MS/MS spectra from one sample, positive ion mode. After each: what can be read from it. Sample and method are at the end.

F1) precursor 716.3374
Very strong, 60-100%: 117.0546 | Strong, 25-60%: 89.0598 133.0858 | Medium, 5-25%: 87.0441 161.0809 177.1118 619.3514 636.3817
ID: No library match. Formula: undetermined. Neutral losses: SO3 to 636.3817. Small ions: 161.0809 C7H13O4+, 133.0858 C6H13O3+, 117.0546 C5H9O3+, 89.0598 C4H9O2+, 87.0441 C4H7O2+. RT 293 s.

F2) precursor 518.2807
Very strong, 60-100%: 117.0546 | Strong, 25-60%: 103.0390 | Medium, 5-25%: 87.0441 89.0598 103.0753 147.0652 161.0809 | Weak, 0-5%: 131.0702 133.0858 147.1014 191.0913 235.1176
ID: Tentatively COC(=O)COCCOCCOCCOCCOCCOCCOCCOCCOCC(=O)O (C21H40O13, [M+NH4]+). Likely class: Carboxylic acids and derivatives. RT 293 s.
Ranked candidates for C21H40O13 [M+NH4]+: COC(=O)COCCOCCOCCOCCOCCOCCOCCOCCOCC(=O)O: 67%; something else: 33%
Assigned peaks: 161.0809 C7H13O4+; 147.0652 C6H11O4+; 133.0858 C6H13O3+; 117.0546 C5H9O3+; 103.0753 C5H11O2+; 103.0390 C4H7O3+; 89.0598 C4H9O2+; 87.0441 C4H7O2+

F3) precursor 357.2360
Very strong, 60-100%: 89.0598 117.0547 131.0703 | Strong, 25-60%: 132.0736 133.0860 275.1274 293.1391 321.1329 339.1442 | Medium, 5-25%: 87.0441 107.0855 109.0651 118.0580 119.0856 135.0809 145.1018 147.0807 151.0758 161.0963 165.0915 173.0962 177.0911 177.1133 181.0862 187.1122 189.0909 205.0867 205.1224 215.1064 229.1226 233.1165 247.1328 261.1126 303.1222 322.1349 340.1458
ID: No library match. Formula: undetermined. Small ions: 151.0758 C9H11O2+, 145.1018 C11H13+, 135.0809 C9H11O+, 133.0860 C6H13O3+, 131.0703 C6H11O3+, 119.0856 C9H11+, 117.0547 C5H9O3+, 109.0651 C7H9O+, 107.0855 C8H11+, 89.0598 C4H9O2+, 87.0441 C4H7O2+. RT 294 s.

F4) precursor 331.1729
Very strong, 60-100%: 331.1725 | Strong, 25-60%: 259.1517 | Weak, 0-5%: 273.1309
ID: Tentative composition C14H28NaO7+. RT 297 s.
Assigned peaks: 331.1725 precursor; 259.1517 C11H24NaO5+ loss of C3H4O2

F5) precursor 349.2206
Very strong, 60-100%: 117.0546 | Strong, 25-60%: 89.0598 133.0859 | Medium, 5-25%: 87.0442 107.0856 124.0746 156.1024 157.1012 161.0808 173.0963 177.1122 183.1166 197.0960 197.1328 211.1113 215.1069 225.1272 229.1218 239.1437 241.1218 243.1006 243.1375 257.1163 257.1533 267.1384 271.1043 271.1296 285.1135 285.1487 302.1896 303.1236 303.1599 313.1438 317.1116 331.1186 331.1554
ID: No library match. Formula: undetermined. Small ions: 161.0808 C7H13O4+, 157.1012 C12H13+, 156.1024 C8H14NO2+, 133.0859 C6H13O3+, 117.0546 C5H9O3+, 107.0856 C8H11+, 89.0598 C4H9O2+, 87.0442 C4H7O2+. RT 300 s.

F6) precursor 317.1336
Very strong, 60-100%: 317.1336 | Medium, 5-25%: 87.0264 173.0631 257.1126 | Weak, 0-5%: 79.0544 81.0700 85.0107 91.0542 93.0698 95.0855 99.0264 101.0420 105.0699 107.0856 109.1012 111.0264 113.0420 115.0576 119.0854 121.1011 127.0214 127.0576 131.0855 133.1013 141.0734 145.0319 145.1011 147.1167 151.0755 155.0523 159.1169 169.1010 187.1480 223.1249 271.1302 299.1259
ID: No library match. Candidate ion formulas, none certain: C15H26O3PS+, score 0.46. Neutral losses: C2H4O2 to 257.1126. Small ions: 159.1169 C12H15+, 147.1167 C11H15+, 145.1011 C11H13+, 133.1013 C10H13+, 131.0855 C10H11+, 121.1011 C9H13+, 119.0854 C9H11+, 107.0856 C8H11+, 105.0699 C8H9+, 95.0855 C7H11+, 93.0698 C7H9+, 91.0542 C7H7+, 81.0700 C6H9+, 79.0544 C6H7+. RT 302 s.

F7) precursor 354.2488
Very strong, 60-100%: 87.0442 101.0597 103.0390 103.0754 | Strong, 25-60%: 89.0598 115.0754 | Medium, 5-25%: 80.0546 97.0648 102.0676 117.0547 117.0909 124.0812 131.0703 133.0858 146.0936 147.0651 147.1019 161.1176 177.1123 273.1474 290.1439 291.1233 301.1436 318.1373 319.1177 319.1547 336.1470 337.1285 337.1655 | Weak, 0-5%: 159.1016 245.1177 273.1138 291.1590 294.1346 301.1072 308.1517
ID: Likely formula C16H32O7 ([M+NH4]+, ion C16H36NO7+). RT 304 s.
Assigned peaks: 177.1123 C8H17O4+ loss of C8H19NO3; 161.1176 C8H17O3+ loss of C8H19NO4; 147.1019 C7H15O3+; 147.0651 C6H11O4+; 133.0858 C6H13O3+; 131.0703 C6H11O3+; 117.0909 C6H13O2+; 117.0547 C5H9O3+; 115.0754 C6H11O2+; 103.0754 C5H11O2+; 103.0390 C4H7O3+; 101.0597 C5H9O2+; 97.0648 C6H9O+; 89.0598 C4H9O2+; 87.0442 C4H7O2+

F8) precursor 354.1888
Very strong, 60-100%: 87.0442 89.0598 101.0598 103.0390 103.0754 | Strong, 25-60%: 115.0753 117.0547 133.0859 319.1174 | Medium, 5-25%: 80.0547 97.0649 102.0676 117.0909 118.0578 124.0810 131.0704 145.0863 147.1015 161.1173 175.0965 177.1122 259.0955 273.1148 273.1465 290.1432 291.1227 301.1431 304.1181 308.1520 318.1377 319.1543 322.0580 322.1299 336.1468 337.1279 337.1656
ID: Tentative composition C16H29NNaO6+. This ion alone may not settle the call. RT 305 s.
Assigned peaks: 177.1122 C8H17O4+ loss of C8H12NNaO2; 175.0965 C8H15O4+ loss of C8H14NNaO2; 161.1173 C8H17O3+ loss of C8H12NNaO3; 147.1015 C7H15O3+; 145.0863 C7H13O3+; 133.0859 C6H13O3+; 131.0704 C6H11O3+; 117.0909 C6H13O2+; 117.0547 C5H9O3+; 115.0753 C6H11O2+; 103.0754 C5H11O2+; 103.0390 C4H7O3+; 101.0598 C5H9O2+; 97.0649 C6H9O+; 89.0598 C4H9O2+; 87.0442 C4H7O2+

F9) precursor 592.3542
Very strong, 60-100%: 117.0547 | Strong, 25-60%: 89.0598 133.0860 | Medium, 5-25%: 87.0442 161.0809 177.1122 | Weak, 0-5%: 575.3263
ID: Likely COC(=O)COCCOCCOCCOCCOCCOCCOCCOCCOCCOCCOCCO (C25H50O14, [M+NH4]+). Likely class: Carboxylic acids and derivatives. RT 309 s.
Ranked candidates for C25H50O14 [M+NH4]+: COC(=O)COCCOCCOCCOCCOCCOCCOCCOCCOCCOCCOCCO: 74%; something else: 26%
Assigned peaks: 177.1122 C8H17O4+ (piece *CCOCCOCCOCCO); 161.0809 C7H13O4+; 133.0860 C6H13O3+ (piece *CCOCCOCCO); 117.0547 C5H9O3+; 89.0598 C4H9O2+ (piece *CCOCCO); 87.0442 C4H7O2+

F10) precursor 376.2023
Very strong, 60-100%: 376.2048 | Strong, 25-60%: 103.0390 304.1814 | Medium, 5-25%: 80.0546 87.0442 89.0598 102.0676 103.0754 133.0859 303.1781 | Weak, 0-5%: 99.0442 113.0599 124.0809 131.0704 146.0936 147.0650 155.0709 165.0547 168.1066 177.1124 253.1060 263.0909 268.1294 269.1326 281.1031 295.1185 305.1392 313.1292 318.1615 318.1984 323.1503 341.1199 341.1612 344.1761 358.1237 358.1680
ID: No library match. Formula: undetermined. Small ions: 133.0859 C6H13O3+, 131.0704 C6H11O3+, 103.0754 C5H11O2+, 103.0390 C4H7O3+, 89.0598 C4H9O2+, 87.0442 C4H7O2+. RT 311 s.

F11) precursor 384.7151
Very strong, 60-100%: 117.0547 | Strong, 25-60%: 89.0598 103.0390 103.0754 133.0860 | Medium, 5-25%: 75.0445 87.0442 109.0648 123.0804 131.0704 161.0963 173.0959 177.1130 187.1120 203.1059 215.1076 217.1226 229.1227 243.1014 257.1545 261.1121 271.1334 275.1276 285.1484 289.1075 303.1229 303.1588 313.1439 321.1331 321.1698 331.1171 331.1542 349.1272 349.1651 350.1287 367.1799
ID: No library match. Formula: undetermined. Small ions: 133.0860 C6H13O3+, 131.0704 C6H11O3+, 123.0804 C8H11O+, 117.0547 C5H9O3+, 109.0648 C7H9O+, 103.0754 C5H11O2+, 103.0390 C4H7O3+, 89.0598 C4H9O2+, 87.0442 C4H7O2+, 75.0445 C3H7O2+. RT 313 s.

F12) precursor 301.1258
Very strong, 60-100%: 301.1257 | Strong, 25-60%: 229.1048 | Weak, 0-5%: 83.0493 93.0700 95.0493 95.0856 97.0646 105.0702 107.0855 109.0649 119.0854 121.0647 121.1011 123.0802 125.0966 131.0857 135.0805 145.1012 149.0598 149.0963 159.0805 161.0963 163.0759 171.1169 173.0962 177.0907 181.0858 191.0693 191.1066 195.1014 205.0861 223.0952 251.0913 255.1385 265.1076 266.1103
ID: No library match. Candidate ion formulas, none certain: C18H21O2S+, score 0.39; C12H22NaO7+, score 0.24. Small ions: 171.1169 C13H15+, 149.0963 C10H13O+, 145.1012 C11H13+, 135.0805 C9H11O+, 131.0857 C10H11+, 125.0966 C8H13O+, 123.0802 C8H11O+, 121.1011 C9H13+, 121.0647 C8H9O+, 119.0854 C9H11+, 109.0649 C7H9O+, 107.0855 C8H11+, 105.0702 C8H9+, 97.0646 C6H9O+, 95.0856 C7H11+, 95.0493 C6H7O+, 93.0700 C7H9+, 83.0493 C5H7O+. RT 314 s.

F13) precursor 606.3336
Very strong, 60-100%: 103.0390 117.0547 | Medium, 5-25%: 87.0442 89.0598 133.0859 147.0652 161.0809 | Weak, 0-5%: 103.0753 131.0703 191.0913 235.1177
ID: Likely COC(=O)COCCOCCOCCOCCOCCOCCOCCOCCOCCOCCOCC(=O)O (C25H48O15, [M+NH4]+). Likely class: Carboxylic acids and derivatives. RT 315 s.
Ranked candidates for C25H48O15 [M+NH4]+: COC(=O)COCCOCCOCCOCCOCCOCCOCCOCCOCCOCCOCC(=O)O: 71%; something else: 29%
Assigned peaks: 161.0809 C7H13O4+ (piece *CCOCCOCC(=O)OC); 147.0652 C6H11O4+; 133.0859 C6H13O3+; 117.0547 C5H9O3+ (piece *CCOCC(=O)OC); 103.0753 C5H11O2+; 103.0390 C4H7O3+; 89.0598 C4H9O2+; 87.0442 C4H7O2+

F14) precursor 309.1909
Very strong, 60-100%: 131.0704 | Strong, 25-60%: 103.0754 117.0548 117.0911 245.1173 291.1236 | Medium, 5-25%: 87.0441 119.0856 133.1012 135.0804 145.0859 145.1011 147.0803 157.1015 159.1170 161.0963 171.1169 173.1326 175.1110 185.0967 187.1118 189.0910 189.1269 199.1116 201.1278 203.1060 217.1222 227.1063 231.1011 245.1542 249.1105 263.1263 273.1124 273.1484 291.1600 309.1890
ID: Tentative composition C14H29O7+. A better scan would help confirm this. RT 317 s.
Assigned peaks: 309.1890 precursor; 189.1269 C13H17O+ loss of CH12O6; 175.1110 C12H15O+ loss of C2H14O6; 173.1326 C13H17+ loss of CH12O7; 161.0963 C11H13O+ loss of C3H16O6; 159.1170 C12H15+ loss of C2H14O7; 157.1015 C12H13+ loss of C2H16O7; 147.0803 C10H11O+ loss of C4H18O6; 145.1011 C11H13+ loss of C3H16O7; 145.0859 C7H13O3+ loss of C7H16O4; 135.0804 C9H11O+ loss of C5H18O6; 133.1012 C10H13+ loss of C4H16O7; 131.0704 C6H11O3+ loss of C8H18O4; 119.0856 C9H11+ loss of C5H18O7; 117.0911 C6H13O2+ loss of C8H16O5; 117.0548 C5H9O3+ loss of C9H20O4; 103.0754 C5H11O2+; 87.0441 C4H7O2+

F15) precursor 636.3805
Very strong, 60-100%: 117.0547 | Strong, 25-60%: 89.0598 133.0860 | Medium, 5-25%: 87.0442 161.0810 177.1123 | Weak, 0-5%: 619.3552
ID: Likely COC(=O)COCCOCCOCCOCCOCCOCCOCCOCCOCCOCCOCCOCCO (C27H54O15, [M+NH4]+). Likely class: Carboxylic acids and derivatives. RT 317 s.
Ranked candidates for C27H54O15 [M+NH4]+: COC(=O)COCCOCCOCCOCCOCCOCCOCCOCCOCCOCCOCCOCCO: 74%; O=C(O)CCOCCOCCOCCOCCOCCOCCOCCOCCOCCOCCOCCOCCO: 6%; something else: 20%
Assigned peaks: 177.1123 C8H17O4+ (piece *CCOCCOCCOCCO); 161.0810 C7H13O4+; 133.0860 C6H13O3+ (piece *CCOCCOCCO); 117.0547 C5H9O3+; 89.0598 C4H9O2+ (piece *CCOCCO); 87.0442 C4H7O2+

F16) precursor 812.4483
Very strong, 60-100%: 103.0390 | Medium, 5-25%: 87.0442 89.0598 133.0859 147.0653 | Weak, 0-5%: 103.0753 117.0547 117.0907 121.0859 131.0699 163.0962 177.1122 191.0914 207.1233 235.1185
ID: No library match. Formula: undetermined. Small ions: 147.0653 C6H11O4+, 133.0859 C6H13O3+, 103.0390 C4H7O3+, 89.0598 C4H9O2+, 87.0442 C4H7O2+. RT 320 s.

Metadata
Source given for the study: environmental samples
Instrument: Q Exactive
Study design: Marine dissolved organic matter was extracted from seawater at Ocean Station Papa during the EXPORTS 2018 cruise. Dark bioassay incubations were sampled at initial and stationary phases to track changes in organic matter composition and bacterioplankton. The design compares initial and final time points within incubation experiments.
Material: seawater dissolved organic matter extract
Setting: dark incubation experiment
Extract: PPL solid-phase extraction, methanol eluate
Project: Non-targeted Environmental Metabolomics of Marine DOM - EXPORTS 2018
